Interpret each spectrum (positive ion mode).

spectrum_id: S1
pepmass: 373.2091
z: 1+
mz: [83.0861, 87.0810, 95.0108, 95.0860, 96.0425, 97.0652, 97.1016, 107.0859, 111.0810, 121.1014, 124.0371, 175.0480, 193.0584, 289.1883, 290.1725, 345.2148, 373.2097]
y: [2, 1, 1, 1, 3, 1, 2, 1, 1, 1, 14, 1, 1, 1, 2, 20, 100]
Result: Losses from the precursor: CO to 345.2148. Main product ions: 345.2148 C18H30N2NaO3+, 290.1725 C15H25NNaO3+, 124.0371 C4H7NNaO2+, 96.0425 C3H7NNaO+. Ion formula probably C19H30N2NaO4+. Retention time: 13.6 min.

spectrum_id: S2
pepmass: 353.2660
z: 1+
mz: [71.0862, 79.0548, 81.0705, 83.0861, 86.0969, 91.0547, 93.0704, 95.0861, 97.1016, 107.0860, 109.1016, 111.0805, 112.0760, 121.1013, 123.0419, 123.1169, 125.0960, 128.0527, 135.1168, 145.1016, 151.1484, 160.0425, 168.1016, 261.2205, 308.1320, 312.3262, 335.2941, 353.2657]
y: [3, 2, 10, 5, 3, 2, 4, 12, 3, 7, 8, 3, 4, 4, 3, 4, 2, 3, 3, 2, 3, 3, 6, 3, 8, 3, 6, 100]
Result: Fragments with one fitting formula: 109.1016 C8H13+, 95.0861 C7H11+, 81.0705 C6H9+. Formula: undetermined. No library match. Retention time: 13.1 min.

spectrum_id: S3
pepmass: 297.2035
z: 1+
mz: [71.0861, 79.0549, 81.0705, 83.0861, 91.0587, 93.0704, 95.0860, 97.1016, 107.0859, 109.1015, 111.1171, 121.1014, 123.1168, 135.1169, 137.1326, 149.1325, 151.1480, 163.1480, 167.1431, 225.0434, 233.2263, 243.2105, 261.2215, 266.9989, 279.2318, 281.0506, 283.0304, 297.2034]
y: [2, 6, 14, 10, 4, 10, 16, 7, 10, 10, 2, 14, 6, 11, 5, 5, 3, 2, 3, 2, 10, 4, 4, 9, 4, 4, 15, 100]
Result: Fragments with one fitting formula: 95.0860 C7H11+, 83.0861 C6H11+, 81.0705 C6H9+. Formula: undetermined. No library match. Retention time: 13.2 min.

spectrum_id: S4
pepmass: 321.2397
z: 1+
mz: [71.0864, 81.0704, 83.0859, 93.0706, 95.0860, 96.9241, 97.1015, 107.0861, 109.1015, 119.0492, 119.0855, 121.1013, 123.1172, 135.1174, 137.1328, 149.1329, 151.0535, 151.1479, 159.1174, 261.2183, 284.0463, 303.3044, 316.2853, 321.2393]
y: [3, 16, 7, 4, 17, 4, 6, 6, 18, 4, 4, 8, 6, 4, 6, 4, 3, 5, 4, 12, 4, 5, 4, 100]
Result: Losses from the precursor: C2H4O2 to 261.2183. Fragments with one fitting formula: 109.1015 C8H13+, 95.0860 C7H11+, 81.0704 C6H9+. Formula candidates: C18H34NaO3+ (88% of fragment height). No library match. Retention time: 13.5 min.

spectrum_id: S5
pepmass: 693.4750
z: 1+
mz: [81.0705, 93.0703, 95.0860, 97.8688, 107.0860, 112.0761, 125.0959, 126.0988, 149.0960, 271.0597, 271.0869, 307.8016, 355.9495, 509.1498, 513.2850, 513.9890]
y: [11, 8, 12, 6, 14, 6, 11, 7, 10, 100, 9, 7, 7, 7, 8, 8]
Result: Fragments with one fitting formula: 107.0860 C8H11+, 95.0860 C7H11+, 81.0705 C6H9+. Formula: undetermined. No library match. Retention time: 13.2 min.

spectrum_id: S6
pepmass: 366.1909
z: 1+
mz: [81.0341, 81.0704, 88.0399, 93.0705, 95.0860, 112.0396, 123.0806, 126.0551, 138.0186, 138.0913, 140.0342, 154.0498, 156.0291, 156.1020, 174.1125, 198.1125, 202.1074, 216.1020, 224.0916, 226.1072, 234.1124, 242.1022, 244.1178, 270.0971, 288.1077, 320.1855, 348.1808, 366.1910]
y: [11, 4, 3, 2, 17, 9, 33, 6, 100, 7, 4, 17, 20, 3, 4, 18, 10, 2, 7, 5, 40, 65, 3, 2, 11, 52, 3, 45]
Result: Losses from the precursor: CH2O2 to 320.1855. [M+H]+ of C19H27NO6; a weak lead is Harzianic acid, CCCC=CC=CC(O)=C1C(=O)C(CC(O)(C(=O)O)C(C)C)N(C)C1=O or something close to it. Retention time: 13.5 min.
Chance of each structure for C19H27NO6 [M+H]+: Harzianic acid, CCCC=CC=CC(O)=C1C(=O)C(CC(O)(C(=O)O)C(C)C)N(C)C1=O (0.27) | not listed (0.73)

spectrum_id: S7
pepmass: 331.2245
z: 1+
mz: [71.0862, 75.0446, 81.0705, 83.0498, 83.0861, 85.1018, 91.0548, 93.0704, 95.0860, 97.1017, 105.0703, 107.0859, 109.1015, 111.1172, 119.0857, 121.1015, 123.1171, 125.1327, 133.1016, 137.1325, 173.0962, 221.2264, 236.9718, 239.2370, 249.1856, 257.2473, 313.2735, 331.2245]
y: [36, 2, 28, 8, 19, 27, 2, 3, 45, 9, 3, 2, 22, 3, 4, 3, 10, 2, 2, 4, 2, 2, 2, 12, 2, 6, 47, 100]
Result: Fragments with one fitting formula: 95.0860 C7H11+, 81.0705 C6H9+, 71.0862 C5H11+. Formula: undetermined. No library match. Retention time: 13.0 min.

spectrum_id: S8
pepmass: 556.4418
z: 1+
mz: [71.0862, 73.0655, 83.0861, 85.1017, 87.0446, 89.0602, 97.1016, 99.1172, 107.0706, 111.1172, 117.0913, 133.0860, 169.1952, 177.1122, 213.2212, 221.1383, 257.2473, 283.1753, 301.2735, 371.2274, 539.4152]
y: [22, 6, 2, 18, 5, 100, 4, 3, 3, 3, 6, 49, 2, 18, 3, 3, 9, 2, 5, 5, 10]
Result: Fragment formulas: 133.0860 C6H13O3+, 89.0602 C4H9O2+, 71.0862 C5H11+. [M+NH4]+ of C28H58O9; a weak lead is Octaethylene glycol monododecyl ether, CCCCCCCCCCCCOCCOCCOCCOCCOCCOCCOCCOCCO or something close to it. Likely class: Organooxygen compounds. Retention time: 13.3 min.
Chance of each structure for C28H58O9 [M+NH4]+: Octaethylene glycol monododecyl ether, CCCCCCCCCCCCOCCOCCOCCOCCOCCOCCOCCOCCO (0.58) | not listed (0.42)

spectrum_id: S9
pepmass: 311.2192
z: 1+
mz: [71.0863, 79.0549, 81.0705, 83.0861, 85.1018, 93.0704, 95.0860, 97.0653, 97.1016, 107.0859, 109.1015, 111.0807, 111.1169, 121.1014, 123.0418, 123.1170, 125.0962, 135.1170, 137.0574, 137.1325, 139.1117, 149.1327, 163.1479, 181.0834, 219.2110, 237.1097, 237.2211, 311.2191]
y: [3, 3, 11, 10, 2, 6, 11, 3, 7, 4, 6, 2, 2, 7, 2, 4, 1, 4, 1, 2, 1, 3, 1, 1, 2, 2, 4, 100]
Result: Fragments with one fitting formula: 95.0860 C7H11+, 83.0861 C6H11+, 81.0705 C6H9+. Formula candidates: C16H32NaO4+ (92% of fragment height). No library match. Retention time: 13.3 min.

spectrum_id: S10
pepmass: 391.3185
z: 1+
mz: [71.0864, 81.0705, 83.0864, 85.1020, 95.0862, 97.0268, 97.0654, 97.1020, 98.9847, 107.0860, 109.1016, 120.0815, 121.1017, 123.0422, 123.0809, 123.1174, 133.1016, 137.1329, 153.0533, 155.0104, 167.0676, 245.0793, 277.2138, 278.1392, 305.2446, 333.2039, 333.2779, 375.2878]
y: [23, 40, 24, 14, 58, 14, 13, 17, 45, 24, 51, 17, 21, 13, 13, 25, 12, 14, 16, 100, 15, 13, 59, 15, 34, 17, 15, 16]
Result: Fragments with one fitting formula: 109.1016 C8H13+, 95.0862 C7H11+, 81.0705 C6H9+. Formula candidates: C23H44NaO3+ (72% of fragment height). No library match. Retention time: 13.4 min.

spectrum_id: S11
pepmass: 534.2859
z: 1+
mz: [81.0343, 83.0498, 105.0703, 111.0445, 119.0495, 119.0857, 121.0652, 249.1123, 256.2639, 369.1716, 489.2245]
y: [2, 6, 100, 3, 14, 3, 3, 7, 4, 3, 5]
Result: Fragments with one fitting formula: 105.0703 C8H9+, 83.0498 C5H7O+. Formula candidates: C32H40NO6+ (83% of fragment height). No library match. Retention time: 13.1 min.

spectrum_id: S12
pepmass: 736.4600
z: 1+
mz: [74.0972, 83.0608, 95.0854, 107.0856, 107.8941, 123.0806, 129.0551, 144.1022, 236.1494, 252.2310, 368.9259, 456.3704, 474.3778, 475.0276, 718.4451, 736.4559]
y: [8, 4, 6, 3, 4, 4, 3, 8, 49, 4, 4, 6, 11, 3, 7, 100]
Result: Fragments with one fitting formula: 144.1022 C7H14NO2+, 95.0854 C7H11+, 83.0608 C4H7N2+. Formula: undetermined. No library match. Retention time: 13.3 min.

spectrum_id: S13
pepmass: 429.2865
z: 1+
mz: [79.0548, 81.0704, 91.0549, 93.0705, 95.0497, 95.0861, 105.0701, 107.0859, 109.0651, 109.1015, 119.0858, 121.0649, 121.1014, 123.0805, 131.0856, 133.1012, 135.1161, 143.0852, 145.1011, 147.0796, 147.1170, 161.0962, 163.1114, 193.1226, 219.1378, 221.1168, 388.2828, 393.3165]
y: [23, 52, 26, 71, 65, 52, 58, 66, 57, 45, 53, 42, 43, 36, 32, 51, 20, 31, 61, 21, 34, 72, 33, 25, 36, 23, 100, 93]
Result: Fragments with one fitting formula: 107.0859 C8H11+, 95.0497 C6H7O+, 93.0705 C7H9+. Formula: undetermined. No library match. Retention time: 12.9 min.

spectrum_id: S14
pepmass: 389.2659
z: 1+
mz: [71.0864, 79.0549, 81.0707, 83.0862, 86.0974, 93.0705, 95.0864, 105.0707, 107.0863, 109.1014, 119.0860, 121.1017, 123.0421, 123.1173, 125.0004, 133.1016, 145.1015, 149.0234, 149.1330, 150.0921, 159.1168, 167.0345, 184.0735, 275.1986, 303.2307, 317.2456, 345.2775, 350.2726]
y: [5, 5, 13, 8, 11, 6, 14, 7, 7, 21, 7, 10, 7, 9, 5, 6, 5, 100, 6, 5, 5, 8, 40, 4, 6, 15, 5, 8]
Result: Fragments with one fitting formula: 123.1173 C9H15+, 121.1017 C9H13+, 109.1014 C8H13+. Formula: undetermined. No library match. Retention time: 13.2 min.

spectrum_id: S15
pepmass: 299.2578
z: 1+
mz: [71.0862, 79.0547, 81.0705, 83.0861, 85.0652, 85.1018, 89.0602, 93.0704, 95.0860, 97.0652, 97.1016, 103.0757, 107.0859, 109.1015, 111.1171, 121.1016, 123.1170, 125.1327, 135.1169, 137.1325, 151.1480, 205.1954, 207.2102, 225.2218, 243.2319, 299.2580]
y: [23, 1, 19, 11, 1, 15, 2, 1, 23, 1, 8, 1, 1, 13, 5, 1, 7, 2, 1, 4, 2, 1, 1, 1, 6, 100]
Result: Fragment formulas: 95.0860 C7H11+, 81.0705 C6H9+, 71.0862 C5H11+. A weak lead: MG 15:0, C18H36O4, [M+H-H2O]+. Retention time: 13.3 min.

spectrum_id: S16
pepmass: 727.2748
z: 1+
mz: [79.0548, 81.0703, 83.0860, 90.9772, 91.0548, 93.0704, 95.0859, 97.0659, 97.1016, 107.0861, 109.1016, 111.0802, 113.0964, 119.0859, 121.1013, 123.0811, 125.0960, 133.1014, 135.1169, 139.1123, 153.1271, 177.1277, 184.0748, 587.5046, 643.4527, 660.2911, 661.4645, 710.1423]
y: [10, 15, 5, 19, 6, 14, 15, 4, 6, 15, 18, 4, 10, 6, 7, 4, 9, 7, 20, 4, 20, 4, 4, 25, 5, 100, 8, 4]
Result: Fragments with one fitting formula: 135.1169 C10H15+, 109.1016 C8H13+, 95.0859 C7H11+. Formula: undetermined. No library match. Retention time: 13.6 min.

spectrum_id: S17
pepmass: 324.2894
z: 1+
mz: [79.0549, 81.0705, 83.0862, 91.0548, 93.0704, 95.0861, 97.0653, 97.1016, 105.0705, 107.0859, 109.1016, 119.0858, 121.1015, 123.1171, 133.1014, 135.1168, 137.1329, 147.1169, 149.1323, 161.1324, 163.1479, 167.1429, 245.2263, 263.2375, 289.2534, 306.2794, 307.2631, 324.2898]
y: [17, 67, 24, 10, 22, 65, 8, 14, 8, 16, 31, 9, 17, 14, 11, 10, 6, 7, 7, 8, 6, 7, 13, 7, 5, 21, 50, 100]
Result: Losses from the precursor: NH3 to 307.2631, H2O to 306.2794. Peaks explained: 95.0861 C7H11+, 81.0705 C6H9+. C20H38NO2+; most likely C20H37NO2 as [M+H]+. No structure assigned. Retention time: 13.3 min.

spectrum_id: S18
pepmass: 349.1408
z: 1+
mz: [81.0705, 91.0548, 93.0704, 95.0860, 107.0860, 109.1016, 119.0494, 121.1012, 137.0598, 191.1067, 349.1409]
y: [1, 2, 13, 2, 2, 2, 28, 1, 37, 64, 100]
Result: Fragments with one fitting formula: 93.0704 C7H9+. Formula candidates: C15H26O7P+ (98% of fragment height); C20H22NaO4+ (98% of fragment height). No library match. Retention time: 13.1 min.

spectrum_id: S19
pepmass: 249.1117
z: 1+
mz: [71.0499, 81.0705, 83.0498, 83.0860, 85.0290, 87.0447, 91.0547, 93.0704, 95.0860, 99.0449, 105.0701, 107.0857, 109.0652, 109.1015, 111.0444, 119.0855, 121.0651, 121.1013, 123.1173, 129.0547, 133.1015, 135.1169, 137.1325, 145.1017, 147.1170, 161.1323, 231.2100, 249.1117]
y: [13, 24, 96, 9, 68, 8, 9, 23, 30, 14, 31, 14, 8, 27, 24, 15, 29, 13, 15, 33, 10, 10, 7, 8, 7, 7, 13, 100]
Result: Fragment formulas: 129.0547 C6H9O3+, 121.0651 C8H9O+, 105.0701 C8H9+, 95.0860 C7H11+, 85.0290 C4H5O2+, 83.0498 C5H7O+. Ion formula probably C14H17O4+. Retention time: 13.1 min.

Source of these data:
Run details: run type: blank
Project: Streptomyces clavuligerus Lab
Repository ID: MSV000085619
